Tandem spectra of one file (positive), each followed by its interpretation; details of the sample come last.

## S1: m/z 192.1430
{"peakList": [[77.043, 26, "C3H9S+"], [78.046, 6], [79.058, 10], [80.052, 7], [80.949, 9], [103.058, 38, "C5H11S+"], [104.056, 17], [105.073, 100, "C5H13S+"], [106.065, 7], [107.049, 15], [108.003, 10], [118.066, 7], [122.014, 8], [135.015, 7], [151.057, 10], [152.069, 16], [165.077, 7], [165.982, 23]]}
ID: Best ion formula, uncertain: C9H22NOS+. Retention 1.7 min.

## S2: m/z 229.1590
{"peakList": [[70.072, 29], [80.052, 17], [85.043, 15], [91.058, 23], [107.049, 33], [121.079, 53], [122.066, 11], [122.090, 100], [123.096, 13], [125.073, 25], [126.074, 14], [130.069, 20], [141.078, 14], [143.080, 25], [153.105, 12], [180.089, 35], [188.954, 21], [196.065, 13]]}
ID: Not annotated. Retention 1.4 min.

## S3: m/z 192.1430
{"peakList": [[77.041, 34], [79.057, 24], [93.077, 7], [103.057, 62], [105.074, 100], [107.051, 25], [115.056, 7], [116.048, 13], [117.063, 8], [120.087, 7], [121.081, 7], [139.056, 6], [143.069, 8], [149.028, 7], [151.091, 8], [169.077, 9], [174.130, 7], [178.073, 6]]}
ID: Best ion formula, uncertain: C9H22NOS+. Retention 1.7 min.

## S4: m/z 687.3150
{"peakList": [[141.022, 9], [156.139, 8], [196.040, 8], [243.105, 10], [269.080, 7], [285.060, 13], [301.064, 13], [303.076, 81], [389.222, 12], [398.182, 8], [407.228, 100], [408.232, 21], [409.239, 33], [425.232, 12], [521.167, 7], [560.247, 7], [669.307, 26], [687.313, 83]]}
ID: Formula candidates: C33H48N2NaO12+ (97% of fragment height). Retention 1.5 min.

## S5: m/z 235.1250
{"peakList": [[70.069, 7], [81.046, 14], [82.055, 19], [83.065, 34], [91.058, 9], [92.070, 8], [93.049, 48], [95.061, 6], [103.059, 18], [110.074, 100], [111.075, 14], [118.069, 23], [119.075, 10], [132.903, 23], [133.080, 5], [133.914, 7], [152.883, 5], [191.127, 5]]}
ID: Fragments with one fitting formula: 95.061 C5H7N2+. Retention 1.6 min.

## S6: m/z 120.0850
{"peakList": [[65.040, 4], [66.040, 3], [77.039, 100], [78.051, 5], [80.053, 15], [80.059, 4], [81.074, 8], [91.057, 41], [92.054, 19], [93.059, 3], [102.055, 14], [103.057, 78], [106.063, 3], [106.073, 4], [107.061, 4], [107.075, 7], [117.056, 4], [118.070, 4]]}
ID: Ion formula C5H14NS+; adduct and structure open. This scan alone may not settle the call. Retention 1.4 min.

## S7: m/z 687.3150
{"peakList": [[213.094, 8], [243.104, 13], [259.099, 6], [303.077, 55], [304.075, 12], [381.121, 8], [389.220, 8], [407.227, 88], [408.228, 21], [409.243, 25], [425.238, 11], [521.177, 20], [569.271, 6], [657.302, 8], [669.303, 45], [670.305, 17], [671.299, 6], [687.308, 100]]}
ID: Formula candidates: C36H45F2N2O9+ (89% of fragment height). Mass differences fit H2O to 669.303. Retention 1.5 min.

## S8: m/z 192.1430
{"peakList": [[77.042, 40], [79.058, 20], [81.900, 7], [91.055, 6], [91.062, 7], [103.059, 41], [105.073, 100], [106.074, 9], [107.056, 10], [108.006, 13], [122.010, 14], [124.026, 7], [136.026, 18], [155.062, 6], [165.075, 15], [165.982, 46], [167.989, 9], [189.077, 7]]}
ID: No annotation. Retention 1.7 min.

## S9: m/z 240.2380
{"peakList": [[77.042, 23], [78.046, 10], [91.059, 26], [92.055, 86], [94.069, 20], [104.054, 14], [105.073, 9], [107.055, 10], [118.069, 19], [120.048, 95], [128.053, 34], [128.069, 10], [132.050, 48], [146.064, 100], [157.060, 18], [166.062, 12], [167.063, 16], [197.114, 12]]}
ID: Not annotated. Retention 1.6 min.

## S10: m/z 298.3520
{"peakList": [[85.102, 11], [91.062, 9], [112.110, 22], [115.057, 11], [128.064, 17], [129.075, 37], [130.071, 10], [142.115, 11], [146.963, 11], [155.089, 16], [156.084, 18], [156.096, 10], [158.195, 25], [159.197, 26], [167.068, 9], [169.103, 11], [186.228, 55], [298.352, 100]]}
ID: Fragments with one fitting formula: 85.102 C6H13+. Retention 1.7 min.

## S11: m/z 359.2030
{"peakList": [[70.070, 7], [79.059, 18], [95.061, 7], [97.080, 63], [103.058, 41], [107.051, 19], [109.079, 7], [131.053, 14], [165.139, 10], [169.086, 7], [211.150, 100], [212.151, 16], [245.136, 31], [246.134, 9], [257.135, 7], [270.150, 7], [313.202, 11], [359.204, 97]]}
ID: Fragments with one fitting formula: 95.061 C5H7N2+. Retention 1.7 min.

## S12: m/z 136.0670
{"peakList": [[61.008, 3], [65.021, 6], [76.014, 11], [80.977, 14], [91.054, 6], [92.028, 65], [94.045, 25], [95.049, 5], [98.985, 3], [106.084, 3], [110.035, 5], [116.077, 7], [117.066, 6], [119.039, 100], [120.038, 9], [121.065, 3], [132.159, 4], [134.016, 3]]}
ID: Mass differences fit NH3 to 119.039. Retention 1.5 min.

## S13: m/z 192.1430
{"peakList": [[77.042, 47, "C3H9S+"], [78.987, 8], [79.059, 17], [89.040, 15], [91.053, 18], [93.061, 8], [97.076, 9], [103.057, 37], [105.074, 100, "C5H13S+"], [106.076, 12], [107.053, 12, "C4H11OS+"], [133.073, 9], [150.051, 7], [165.071, 16], [165.984, 9], [168.002, 8], [169.082, 8], [189.080, 9]]}
ID: Best ion formula, uncertain: C9H22NOS+. Retention 1.7 min.

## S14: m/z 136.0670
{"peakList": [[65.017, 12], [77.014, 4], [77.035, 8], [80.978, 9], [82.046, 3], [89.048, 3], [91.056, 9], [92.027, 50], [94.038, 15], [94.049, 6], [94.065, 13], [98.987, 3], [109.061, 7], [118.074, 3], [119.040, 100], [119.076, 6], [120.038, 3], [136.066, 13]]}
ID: Mass differences fit NH3 to 119.040. Retention 1.5 min.

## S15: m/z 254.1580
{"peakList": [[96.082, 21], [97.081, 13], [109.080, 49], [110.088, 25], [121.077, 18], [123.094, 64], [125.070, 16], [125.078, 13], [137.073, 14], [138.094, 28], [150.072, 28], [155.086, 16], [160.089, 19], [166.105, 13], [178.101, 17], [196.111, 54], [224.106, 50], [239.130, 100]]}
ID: Fragments with one fitting formula: 96.082 C6H10N+. Retention 1.4 min.

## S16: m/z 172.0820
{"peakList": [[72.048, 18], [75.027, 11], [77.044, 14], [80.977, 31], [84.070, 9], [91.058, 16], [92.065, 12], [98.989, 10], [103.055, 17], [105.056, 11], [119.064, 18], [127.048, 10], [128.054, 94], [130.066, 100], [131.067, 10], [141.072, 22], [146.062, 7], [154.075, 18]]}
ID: Fragments with one fitting formula: 105.056 C4H9O3+. Retention 1.7 min.

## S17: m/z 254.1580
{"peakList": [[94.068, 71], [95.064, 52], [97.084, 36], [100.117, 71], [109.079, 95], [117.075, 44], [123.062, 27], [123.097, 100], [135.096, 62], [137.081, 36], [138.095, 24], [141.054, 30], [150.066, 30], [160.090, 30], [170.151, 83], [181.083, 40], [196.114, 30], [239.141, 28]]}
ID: Unknown. Retention 1.5 min.

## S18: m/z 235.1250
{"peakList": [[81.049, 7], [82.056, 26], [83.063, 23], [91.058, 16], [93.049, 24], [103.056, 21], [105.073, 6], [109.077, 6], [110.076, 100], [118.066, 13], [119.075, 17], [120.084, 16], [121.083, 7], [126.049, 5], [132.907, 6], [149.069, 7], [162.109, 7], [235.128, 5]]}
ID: Not annotated. Retention 1.5 min.

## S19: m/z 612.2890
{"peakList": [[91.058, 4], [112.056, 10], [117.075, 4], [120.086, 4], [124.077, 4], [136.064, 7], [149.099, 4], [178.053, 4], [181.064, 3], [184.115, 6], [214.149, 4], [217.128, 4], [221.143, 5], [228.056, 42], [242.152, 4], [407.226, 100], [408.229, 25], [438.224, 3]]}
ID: Formula candidates: C34H41F3N3O2S+ (93% of fragment height). Retention 1.7 min.

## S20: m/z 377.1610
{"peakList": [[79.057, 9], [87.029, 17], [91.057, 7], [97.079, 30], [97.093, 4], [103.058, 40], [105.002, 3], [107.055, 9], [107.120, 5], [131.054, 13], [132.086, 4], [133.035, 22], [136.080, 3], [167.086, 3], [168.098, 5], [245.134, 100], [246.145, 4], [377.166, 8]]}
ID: Best ion formula, uncertain: C18H26NaO7+. This spectrum alone may not be enough to confirm it. Retention 1.5 min.

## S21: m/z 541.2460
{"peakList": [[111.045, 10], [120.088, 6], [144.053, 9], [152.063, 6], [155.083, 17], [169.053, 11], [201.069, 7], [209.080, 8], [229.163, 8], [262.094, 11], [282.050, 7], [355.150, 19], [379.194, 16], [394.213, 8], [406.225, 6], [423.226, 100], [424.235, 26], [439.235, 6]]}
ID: Fragments with one fitting formula: 155.083 C7H11N2O2+, 111.045 C6H7O2+. Retention 1.7 min.

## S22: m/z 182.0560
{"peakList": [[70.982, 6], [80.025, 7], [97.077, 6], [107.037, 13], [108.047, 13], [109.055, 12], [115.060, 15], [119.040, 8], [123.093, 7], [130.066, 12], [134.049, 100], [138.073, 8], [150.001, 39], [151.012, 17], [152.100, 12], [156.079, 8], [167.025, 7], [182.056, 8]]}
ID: Fragments with one fitting formula: 80.025 C3H2N3+. Retention 1.5 min.

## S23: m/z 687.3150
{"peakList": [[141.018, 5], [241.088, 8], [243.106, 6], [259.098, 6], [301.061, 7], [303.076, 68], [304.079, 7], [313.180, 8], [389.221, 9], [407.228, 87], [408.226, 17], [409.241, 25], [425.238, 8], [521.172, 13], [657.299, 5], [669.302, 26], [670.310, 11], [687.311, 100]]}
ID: Formula candidates: C37H46F3N2O5S+ (100% of fragment height). The first would be C37H45F3N2O5S as [M+H]+. If C37H46F3N2O5S+: main product ions: 669.302 C37H44F3N2O4S+, 657.299 C36H44F3N2O4S+, 425.238 C23H37O5S+, 389.221 C17H35F2O5S+, 301.061 C16H8F3N2O+, 141.018 C7H6FS+. Mass differences fit H2O to 669.302. Retention 1.4 min.

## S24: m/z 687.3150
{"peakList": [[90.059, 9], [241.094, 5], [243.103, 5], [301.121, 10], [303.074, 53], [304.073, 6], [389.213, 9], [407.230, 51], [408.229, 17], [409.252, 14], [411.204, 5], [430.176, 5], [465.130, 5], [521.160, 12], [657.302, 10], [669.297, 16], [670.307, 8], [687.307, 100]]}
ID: Mass differences fit CH2O to 657.302. Retention 1.4 min.

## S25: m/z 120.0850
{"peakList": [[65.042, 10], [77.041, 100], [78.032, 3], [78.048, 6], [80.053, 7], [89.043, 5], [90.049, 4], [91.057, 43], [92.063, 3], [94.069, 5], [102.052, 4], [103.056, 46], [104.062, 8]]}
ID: Best ion formula, uncertain: C5H14NS+. This scan alone may not settle the call. Retention 1.4 min.

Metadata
Organism or sample type: Bacillus velezensis and Burkholderia glumae
Acquired on: Xevo G2 Q-Tof
Preparation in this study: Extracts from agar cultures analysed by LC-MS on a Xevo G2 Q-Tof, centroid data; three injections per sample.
Treatment: co-culture with B. glumae
Setting: interaction zone
Data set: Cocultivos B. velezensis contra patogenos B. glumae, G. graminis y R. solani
